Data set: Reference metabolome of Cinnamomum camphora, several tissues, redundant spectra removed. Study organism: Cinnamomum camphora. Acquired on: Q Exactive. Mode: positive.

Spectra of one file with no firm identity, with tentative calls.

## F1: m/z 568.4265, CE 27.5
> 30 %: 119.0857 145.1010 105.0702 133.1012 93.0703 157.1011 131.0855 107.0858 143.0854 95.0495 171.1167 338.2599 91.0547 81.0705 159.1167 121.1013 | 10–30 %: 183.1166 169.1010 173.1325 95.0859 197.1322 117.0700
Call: Small ions: 173.1325 C13H17+, 171.1167 C13H15+, 169.1010 C13H13+, 159.1167 C12H15+, 157.1011 C12H13+, 145.1010 C11H13+, 143.0854 C11H11+, 133.1012 C10H13+, 131.0855 C10H11+, 121.1013 C9H13+, 119.0857 C9H11+, 117.0700 C9H9+, 107.0858 C8H11+, 105.0702 C8H9+, 95.0859 C7H11+, 95.0495 C6H7O+, 93.0703 C7H9+, 91.0547 C7H7+, 81.0705 C6H9+. Ranked ion formulas (unconfirmed): C38H54N3O+, score 0.09.

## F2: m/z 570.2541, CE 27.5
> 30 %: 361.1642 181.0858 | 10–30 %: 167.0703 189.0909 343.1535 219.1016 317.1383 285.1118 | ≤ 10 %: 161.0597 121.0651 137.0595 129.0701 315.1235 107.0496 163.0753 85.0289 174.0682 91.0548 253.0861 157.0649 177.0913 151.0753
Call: [M+NH4]+ of C27H36O12; a weak lead is COc1cc(C2Oc3c(OC)cc(CCCO)cc3C2COC2OC(CO)C(O)C(O)C2O)cc(OC)c1O or something close to it. Class: 2-arylbenzofuran flavonoids. Confidence 0.52.
Peak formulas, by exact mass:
361.1642 C20H25O6+
343.1535 C20H23O5+
317.1383 C18H21O5+
315.1235 C18H19O5+
285.1118 C17H17O4+
253.0861 C16H13O3+
219.1016 C13H15O3+
189.0909 C12H13O2+
181.0858 C10H13O3+
177.0913 C11H13O2+
167.0703 C9H11O3+
163.0753 C10H11O2+
161.0597 C10H9O2+
157.0649 C11H9O+
151.0753 C9H11O2+
137.0595 C8H9O2+
129.0701 C10H9+
121.0651 C8H9O+
107.0496 C7H7O+
91.0548 C7H7+
85.0289 C4H5O2+

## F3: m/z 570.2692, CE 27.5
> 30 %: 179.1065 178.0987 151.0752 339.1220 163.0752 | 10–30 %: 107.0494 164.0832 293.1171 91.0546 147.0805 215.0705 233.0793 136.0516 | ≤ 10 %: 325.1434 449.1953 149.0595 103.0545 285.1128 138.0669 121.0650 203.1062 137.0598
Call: Ranked ion formulas (unconfirmed): C31H40NO9+, score 0.87. Assuming C31H40NO9+: fragment formulas: 449.1953 C27H29O6+, 339.1220 C20H19O5+, 325.1434 C20H21O4+, 293.1171 C19H17O3+, 285.1128 C17H17O4+, 215.0705 C13H11O3+, 203.1062 C13H15O2+, 179.1065 C11H15O2+, 163.0752 C10H11O2+, 151.0752 C9H11O2+, 149.0595 C9H9O2+, 147.0805 C10H11O+, 137.0598 C8H9O2+, 121.0650 C8H9O+, 107.0494 C7H7O+, 103.0545 C8H7+, 91.0546 C7H7+.

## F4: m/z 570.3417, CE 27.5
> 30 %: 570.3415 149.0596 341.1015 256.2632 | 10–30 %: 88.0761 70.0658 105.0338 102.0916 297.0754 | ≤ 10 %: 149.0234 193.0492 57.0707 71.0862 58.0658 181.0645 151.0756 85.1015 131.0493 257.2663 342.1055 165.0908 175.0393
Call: Ranked ion formulas (unconfirmed): C33H48NO7+, score 0.70. Assuming C33H48NO7+: assigned ions: 341.1015 C19H17O6+, 297.0754 C17H13O5+, 256.2632 C16H34NO+, 193.0492 C10H9O4+, 149.0596 C9H9O2+, 149.0234 C8H5O3+, 105.0338 C7H5O+, 102.0916 C5H12NO+, 88.0761 C4H10NO+, 71.0862 C5H11+, 70.0658 C4H8N+, 57.0707 C4H9+.

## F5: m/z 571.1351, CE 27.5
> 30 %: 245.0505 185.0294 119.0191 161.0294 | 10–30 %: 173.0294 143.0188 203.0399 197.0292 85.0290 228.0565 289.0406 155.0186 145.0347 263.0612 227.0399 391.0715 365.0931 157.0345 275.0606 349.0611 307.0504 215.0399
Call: Neutral losses: C6H12O6 to 391.0715. Small ions: 85.0290 C4H5O2+.

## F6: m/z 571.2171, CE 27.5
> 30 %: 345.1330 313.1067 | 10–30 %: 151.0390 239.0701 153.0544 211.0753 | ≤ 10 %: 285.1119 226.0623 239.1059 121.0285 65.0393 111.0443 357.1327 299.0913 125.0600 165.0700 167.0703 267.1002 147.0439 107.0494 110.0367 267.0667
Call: Small ions: 153.0544 C8H9O3+, 125.0600 C7H9O2+, 111.0443 C6H7O2+.

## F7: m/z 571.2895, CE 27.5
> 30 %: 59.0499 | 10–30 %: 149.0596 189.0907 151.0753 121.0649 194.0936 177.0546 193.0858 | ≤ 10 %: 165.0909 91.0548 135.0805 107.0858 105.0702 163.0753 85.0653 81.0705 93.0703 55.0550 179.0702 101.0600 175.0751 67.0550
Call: Best ion formula, uncertain: C32H43O9+. Confidence 0.83.
Peak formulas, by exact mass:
194.0936 C11H14O3+•
193.0858 C11H13O3+
189.0907 C12H13O2+
179.0702 C10H11O3+
177.0546 C10H9O3+
175.0751 C11H11O2+
165.0909 C10H13O2+
163.0753 C10H11O2+
151.0753 C9H11O2+
149.0596 C9H9O2+
135.0805 C9H11O+
121.0649 C8H9O+
107.0858 C8H11+
105.0702 C8H9+
101.0600 C5H9O2+
93.0703 C7H9+
91.0548 C7H7+
85.0653 C5H9O+
81.0705 C6H9+
67.0550 C5H7+
59.0499 C3H7O+
55.0550 C4H7+

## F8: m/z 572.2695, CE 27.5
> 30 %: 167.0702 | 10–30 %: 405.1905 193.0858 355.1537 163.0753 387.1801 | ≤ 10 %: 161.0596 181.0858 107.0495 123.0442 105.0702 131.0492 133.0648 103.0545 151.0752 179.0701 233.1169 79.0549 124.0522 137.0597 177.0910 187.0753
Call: [M+NH4]+ of C27H38O12; a weak lead is Ssioriside, COc1cc(CC(CO)C(COC2OCC(O)C(O)C2O)Cc2cc(OC)c(O)c(OC)c2)cc(OC)c1O or something close to it. Class: Lignan glycosides. Confidence 0.69.
Peak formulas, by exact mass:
405.1905 C22H29O7+
193.0858 C11H13O3+
181.0858 C10H13O3+
167.0702 C9H11O3+
163.0753 C10H11O2+
161.0596 C10H9O2+
133.0648 C9H9O+
131.0492 C9H7O+
123.0442 C7H7O2+
107.0495 C7H7O+
105.0702 C8H9+
103.0545 C8H7+
Candidates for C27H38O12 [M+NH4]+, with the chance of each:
Ssioriside, COc1cc(CC(CO)C(COC2OCC(O)C(O)C2O)Cc2cc(OC)c(O)c(OC)c2)cc(OC)c1O (69%)
something else (31%)
